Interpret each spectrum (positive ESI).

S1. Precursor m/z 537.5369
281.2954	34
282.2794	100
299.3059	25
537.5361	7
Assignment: [M+H]+ of C34H68N2O2; probably N-[2-(hexadecanoylamino)ethyl]hexadecanamide, CCCCCCCCCCCCCCCC(=O)NCCNC(=O)CCCCCCCCCCCCCCC or a near isomer. Likely class: Fatty Acyls. Estimated probability 0.73. Retention 6.3 min.
Candidates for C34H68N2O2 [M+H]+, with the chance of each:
  73% N-[2-(hexadecanoylamino)ethyl]hexadecanamide, CCCCCCCCCCCCCCCC(=O)NCCNC(=O)CCCCCCCCCCCCCCC
  4% 2-hexyl-N-[2-(2-hexyldecanoylamino)ethyl]decanamide, CCCCCCCCC(CCCCCC)C(=O)NCCNC(=O)C(CCCCCC)CCCCCCCC
  23% other

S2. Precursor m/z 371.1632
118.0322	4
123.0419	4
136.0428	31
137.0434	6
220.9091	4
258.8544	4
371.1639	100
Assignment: Likely siloxane background ion. This scan alone may not settle the call. Estimated probability 0.93. Retention 6.3 min.

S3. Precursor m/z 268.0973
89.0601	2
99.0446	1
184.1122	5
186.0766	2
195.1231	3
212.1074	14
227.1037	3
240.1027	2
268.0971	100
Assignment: Precursor loses CO to 240.1027. Composition C16H14NO3+; not identified further. Likely class: Coumarins and derivatives. Estimated probability 0.99. Retention 6.3 min.
Candidates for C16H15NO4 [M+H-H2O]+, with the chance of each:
  30% Coumarin 343, O=C(O)c1cc2cc3c4c(c2oc1=O)CCCN4CCC3
  70% other

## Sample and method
Instrument: Q Exactive
Study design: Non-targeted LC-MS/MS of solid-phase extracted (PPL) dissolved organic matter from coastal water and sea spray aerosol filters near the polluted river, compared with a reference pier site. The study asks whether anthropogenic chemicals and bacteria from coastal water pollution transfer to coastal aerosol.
Run type: pooled QC
Data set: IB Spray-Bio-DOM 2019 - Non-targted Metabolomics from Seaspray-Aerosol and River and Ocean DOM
